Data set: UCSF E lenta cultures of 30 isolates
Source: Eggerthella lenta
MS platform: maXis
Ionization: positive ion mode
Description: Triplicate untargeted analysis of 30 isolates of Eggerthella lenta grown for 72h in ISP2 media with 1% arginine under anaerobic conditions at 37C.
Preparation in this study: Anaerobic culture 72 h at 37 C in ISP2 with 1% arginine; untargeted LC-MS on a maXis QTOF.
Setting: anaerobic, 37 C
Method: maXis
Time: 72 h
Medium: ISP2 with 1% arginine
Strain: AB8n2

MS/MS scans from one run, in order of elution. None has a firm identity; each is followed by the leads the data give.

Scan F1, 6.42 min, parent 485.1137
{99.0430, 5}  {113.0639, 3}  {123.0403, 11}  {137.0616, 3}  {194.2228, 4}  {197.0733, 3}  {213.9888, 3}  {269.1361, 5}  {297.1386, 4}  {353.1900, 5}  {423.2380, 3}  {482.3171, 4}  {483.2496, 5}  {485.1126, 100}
Best ion formula, uncertain: C23H21F3N2NaO3S+. This ion alone may not settle the call.

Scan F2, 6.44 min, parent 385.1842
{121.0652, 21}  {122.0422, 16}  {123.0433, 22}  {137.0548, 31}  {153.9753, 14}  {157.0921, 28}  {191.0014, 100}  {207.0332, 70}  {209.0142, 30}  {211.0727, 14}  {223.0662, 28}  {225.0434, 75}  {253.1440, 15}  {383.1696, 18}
Likely siloxane background ion. A better scan would help confirm this.

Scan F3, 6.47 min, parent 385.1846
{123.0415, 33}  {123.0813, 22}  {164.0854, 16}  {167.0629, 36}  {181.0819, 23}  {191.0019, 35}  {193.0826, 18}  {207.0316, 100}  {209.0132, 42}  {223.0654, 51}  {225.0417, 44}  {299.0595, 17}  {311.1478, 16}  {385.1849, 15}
Likely siloxane background ion. A better scan would help confirm this.

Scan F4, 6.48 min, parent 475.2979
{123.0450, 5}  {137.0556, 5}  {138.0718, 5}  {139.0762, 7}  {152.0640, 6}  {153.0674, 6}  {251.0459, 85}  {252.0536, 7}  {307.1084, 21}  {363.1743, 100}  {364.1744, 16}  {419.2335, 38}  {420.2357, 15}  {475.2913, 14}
Likely formula C28H43O4P ([M+H]+, ion C28H44O4P+). Class: Organic phosphoric acids and derivatives.
Annotated peaks: 419.2335 = C24H36O4P+; 363.1743 = C20H28O4P+; 307.1084 = C16H20O4P+; 251.0459 = C12H12O4P+; 153.0674 = C5H14O3P+
Ranked candidates for C28H43O4P [M+H]+: bis(2,4-ditert-butylphenyl) hydrogen phosphate, CC(C)(C)c1ccc(OP(=O)(O)Oc2ccc(C(C)(C)C)cc2C(C)(C)C)c(C(C)(C)C)c1 (0.30); bis(2,6-ditert-butylphenyl) hydrogen phosphate, CC(C)(C)c1cccc(C(C)(C)C)c1OP(=O)(O)Oc1c(C(C)(C)C)cccc1C(C)(C)C (0.07); CC(C)(C)CC(C)(C)c1ccc(OP(=O)(O)Oc2ccc(C(C)(C)CC(C)(C)C)cc2)cc1 (0.04); bis(3,5-ditert-butylphenyl) hydrogen phosphate, CC(C)(C)c1cc(OP(=O)(O)Oc2cc(C(C)(C)C)cc(C(C)(C)C)c2)cc(C(C)(C)C)c1 (0.03); other (0.56)

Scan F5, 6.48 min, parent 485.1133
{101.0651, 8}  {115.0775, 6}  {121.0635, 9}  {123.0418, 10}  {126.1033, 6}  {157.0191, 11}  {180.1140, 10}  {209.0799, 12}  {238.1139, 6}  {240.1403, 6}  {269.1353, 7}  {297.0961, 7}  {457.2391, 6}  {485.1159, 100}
Best ion formula, uncertain: C23H21F3N2NaO3S+. This ion alone may not settle the call.
Annotated peaks: 485.1159 = C23H21F3N2NaO3S+ (precursor); 180.1140 = C11H16O2+•; 121.0635 = C6H10NaO+

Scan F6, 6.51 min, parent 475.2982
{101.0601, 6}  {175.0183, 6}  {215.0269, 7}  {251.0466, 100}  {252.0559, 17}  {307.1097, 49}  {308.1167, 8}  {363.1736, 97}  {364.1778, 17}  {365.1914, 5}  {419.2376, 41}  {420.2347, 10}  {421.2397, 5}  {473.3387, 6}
Likely formula C28H43O4P ([M+H]+, ion C28H44O4P+). Class: Organic phosphoric acids and derivatives.
Annotated peaks: 419.2376 = C24H36O4P+; 363.1736 = C20H28O4P+; 307.1097 = C16H20O4P+; 251.0466 = C12H12O4P+
Ranked candidates for C28H43O4P [M+H]+: bis(2,4-ditert-butylphenyl) hydrogen phosphate, CC(C)(C)c1ccc(OP(=O)(O)Oc2ccc(C(C)(C)C)cc2C(C)(C)C)c(C(C)(C)C)c1 (0.30); bis(2,6-ditert-butylphenyl) hydrogen phosphate, CC(C)(C)c1cccc(C(C)(C)C)c1OP(=O)(O)Oc1c(C(C)(C)C)cccc1C(C)(C)C (0.07); CC(C)(C)CC(C)(C)c1ccc(OP(=O)(O)Oc2ccc(C(C)(C)CC(C)(C)C)cc2)cc1 (0.04); bis(3,5-ditert-butylphenyl) hydrogen phosphate, CC(C)(C)c1cc(OP(=O)(O)Oc2cc(C(C)(C)C)cc(C(C)(C)C)c2)cc(C(C)(C)C)c1 (0.03); other (0.56)

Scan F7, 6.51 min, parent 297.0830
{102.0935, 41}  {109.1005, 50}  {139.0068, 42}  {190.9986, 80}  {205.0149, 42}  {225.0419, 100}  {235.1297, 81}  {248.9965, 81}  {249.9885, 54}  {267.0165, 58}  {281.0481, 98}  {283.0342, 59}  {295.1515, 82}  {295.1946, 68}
Best ion formula, uncertain: C12H13F3N2NaO2+. A better scan would help confirm this. Some main peaks are unassigned, so the spectrum may be mixed.

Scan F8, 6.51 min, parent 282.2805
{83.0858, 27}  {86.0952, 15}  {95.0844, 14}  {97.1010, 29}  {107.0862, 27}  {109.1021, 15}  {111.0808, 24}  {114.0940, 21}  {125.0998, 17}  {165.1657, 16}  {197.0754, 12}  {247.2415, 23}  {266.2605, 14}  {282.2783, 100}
Likely the lipid FA 18:1 amide (C18H35NO, [M+H]+).

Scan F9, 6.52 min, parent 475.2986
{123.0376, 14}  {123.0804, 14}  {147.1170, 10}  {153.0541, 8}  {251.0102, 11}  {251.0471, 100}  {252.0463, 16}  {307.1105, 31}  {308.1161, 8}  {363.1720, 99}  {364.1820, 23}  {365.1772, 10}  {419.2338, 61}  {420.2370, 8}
Likely formula C28H43O4P ([M+H]+, ion C28H44O4P+). Class: Organic phosphoric acids and derivatives.
Annotated peaks: 419.2338 = C24H36O4P+; 364.1820 = C20H29O4P+•; 363.1720 = C20H28O4P+; 307.1105 = C16H20O4P+; 251.0471 = C12H12O4P+; 147.1170 = C11H15+; 123.0804 = C8H11O+
Ranked candidates for C28H43O4P [M+H]+: CC(C)(C)CC(C)(C)c1ccc(OP(=O)(O)Oc2ccc(C(C)(C)CC(C)(C)C)cc2)cc1 (0.18); bis(4-tert-butylphenyl) 2-ethylhexyl phosphate, CCCCC(CC)COP(=O)(Oc1ccc(C(C)(C)C)cc1)Oc1ccc(C(C)(C)C)cc1 (0.14); bis(2,4-ditert-butylphenyl) hydrogen phosphate, CC(C)(C)c1ccc(OP(=O)(O)Oc2ccc(C(C)(C)C)cc2C(C)(C)C)c(C(C)(C)C)c1 (0.05); bis(4-octylphenyl) hydrogen phosphate, CCCCCCCCc1ccc(OP(=O)(O)Oc2ccc(CCCCCCCC)cc2)cc1 (0.04); other (0.59)

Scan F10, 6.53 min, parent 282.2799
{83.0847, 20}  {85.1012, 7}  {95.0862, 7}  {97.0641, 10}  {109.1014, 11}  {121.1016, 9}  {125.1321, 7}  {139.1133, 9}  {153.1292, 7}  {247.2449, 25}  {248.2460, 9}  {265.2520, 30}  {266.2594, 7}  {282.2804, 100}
Likely the lipid FA 18:1 amide (C18H35NO, [M+H]+).
Annotated peaks: 282.2804 = C18H36NO+ (precursor); 265.2520 = C18H33O+; 125.1321 = C9H17+; 121.1016 = C9H13+; 109.1014 = C8H13+; 97.0641 = C6H9O+; 95.0862 = C7H11+; 85.1012 = C6H13+; 83.0847 = C6H11+

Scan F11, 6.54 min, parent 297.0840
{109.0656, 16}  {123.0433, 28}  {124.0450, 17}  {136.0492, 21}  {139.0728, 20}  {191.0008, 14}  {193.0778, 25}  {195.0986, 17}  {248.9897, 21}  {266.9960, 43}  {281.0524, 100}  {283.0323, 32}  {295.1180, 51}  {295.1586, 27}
Best ion formula, uncertain: C12H13F3N2NaO2+. A better scan would help confirm this.

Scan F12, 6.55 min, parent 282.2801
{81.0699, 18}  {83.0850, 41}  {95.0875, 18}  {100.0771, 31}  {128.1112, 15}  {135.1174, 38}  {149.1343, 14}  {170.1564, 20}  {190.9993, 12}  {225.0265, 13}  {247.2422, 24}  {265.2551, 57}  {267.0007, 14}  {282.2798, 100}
Composition C18H36NO+; not identified further.

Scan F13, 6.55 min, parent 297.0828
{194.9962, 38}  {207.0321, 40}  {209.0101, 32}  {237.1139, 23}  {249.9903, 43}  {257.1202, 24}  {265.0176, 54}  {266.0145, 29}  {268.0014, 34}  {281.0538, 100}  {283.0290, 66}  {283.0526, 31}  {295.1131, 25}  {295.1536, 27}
Best ion formula, uncertain: C12H13F3N2NaO2+. Some main peaks are unassigned, so the spectrum may be mixed.

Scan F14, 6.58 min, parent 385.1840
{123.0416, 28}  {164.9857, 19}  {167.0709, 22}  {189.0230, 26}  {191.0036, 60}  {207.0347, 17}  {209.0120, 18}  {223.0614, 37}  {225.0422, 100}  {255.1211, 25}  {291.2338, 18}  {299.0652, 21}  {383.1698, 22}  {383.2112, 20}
Likely siloxane background ion. A better scan would help confirm this.

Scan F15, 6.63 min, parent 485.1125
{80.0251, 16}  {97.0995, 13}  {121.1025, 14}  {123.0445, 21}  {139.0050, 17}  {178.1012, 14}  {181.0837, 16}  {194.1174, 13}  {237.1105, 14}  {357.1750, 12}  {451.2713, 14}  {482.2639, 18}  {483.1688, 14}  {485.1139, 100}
Best ion formula, uncertain: C23H21F3N2NaO3S+. This ion alone may not settle the call.
Annotated peaks: 485.1139 = C23H21F3N2NaO3S+ (precursor); 194.1174 = C11H16NO2+; 178.1012 = C9H14FNNa+; 121.1025 = C6H14FO+; 80.0251 = C5H4O+•

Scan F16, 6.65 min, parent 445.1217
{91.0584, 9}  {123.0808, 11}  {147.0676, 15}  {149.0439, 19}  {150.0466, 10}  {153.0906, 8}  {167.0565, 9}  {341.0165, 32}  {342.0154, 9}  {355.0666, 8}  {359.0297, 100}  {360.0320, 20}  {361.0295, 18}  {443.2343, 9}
Best ion formula, uncertain: C20H26KN2O5S+. A better scan would help confirm this. Some main peaks are unassigned, so the spectrum may be mixed.

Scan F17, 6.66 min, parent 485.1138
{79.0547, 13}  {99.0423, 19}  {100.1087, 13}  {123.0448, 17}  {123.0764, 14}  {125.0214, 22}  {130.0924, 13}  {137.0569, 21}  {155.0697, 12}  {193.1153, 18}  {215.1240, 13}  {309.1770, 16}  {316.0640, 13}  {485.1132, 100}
Best ion formula, uncertain: C23H21F3N2NaO3S+. This ion alone may not settle the call.
Annotated peaks: 485.1132 = C23H21F3N2NaO3S+ (precursor); 193.1153 = C8H15F2N2O+; 123.0764 = C3H11N2O3+

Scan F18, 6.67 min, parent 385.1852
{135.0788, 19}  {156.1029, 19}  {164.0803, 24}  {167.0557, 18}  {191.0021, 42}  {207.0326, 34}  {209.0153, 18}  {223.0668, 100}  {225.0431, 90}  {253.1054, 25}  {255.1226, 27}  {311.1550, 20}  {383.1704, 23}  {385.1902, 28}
Likely siloxane background ion. A better scan would help confirm this.

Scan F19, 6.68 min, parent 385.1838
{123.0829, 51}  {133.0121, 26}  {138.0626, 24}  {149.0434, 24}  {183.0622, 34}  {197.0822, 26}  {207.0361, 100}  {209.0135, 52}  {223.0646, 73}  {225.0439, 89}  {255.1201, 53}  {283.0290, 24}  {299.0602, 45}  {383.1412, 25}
Likely siloxane background ion. A better scan would help confirm this.

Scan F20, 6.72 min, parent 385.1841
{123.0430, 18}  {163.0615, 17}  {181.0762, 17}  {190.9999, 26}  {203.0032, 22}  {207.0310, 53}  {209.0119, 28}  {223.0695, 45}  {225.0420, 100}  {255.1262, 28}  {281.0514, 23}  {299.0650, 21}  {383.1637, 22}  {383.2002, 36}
Unknown.

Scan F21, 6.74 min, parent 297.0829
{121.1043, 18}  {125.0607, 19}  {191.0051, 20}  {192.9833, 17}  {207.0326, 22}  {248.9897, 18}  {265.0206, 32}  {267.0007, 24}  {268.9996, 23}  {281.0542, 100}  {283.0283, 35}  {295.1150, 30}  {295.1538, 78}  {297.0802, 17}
Best ion formula, uncertain: C12H13F3N2NaO2+. A better scan would help confirm this. Some main peaks are unassigned, so the spectrum may be mixed.

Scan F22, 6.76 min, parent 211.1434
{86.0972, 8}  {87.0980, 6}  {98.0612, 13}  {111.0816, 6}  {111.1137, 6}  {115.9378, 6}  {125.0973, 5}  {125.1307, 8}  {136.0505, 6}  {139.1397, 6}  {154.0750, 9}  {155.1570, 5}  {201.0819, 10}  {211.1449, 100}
Best ion formula, uncertain: C11H19N2O2+. A better scan would help confirm this.

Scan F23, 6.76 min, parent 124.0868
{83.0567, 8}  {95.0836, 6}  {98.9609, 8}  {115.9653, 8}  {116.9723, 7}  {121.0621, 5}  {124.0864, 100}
Composition C6H10N3+; not identified further. A better scan would help confirm this.

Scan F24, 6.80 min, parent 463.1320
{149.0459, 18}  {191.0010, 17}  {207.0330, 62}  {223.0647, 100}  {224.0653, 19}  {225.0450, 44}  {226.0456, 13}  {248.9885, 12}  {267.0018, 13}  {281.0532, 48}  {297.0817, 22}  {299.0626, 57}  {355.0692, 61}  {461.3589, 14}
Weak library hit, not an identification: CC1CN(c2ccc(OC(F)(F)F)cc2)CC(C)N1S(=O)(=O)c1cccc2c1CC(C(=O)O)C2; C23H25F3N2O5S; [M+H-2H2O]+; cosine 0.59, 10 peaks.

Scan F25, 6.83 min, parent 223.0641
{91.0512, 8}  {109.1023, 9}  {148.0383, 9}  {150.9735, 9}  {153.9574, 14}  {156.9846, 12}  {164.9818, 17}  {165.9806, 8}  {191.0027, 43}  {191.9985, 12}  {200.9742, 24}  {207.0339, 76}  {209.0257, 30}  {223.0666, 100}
Unknown.

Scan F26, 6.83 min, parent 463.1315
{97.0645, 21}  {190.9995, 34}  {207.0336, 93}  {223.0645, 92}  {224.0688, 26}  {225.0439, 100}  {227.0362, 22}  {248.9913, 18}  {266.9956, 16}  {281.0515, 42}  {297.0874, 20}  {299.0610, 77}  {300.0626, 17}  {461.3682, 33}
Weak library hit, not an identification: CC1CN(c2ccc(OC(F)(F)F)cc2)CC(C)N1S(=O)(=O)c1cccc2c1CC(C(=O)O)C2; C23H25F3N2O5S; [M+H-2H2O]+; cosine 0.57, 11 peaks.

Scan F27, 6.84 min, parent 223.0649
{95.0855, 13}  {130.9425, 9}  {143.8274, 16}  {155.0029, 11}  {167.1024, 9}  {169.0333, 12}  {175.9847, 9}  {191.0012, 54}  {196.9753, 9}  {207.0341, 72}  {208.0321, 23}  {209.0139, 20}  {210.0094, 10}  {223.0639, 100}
Precursor loses 3 H2O to 169.0333, C5H8 to 155.0029. Small ions: 95.0855 C7H11+.

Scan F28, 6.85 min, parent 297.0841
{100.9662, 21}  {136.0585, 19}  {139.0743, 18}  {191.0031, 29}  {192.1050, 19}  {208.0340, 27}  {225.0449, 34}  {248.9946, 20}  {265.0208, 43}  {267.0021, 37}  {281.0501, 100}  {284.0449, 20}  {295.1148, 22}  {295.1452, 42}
Best ion formula, uncertain: C12H13F3N2NaO2+. A better scan would help confirm this.

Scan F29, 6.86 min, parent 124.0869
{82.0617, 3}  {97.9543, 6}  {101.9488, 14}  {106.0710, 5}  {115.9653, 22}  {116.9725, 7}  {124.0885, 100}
Best ion formula, uncertain: C6H10N3+. A better scan would help confirm this.
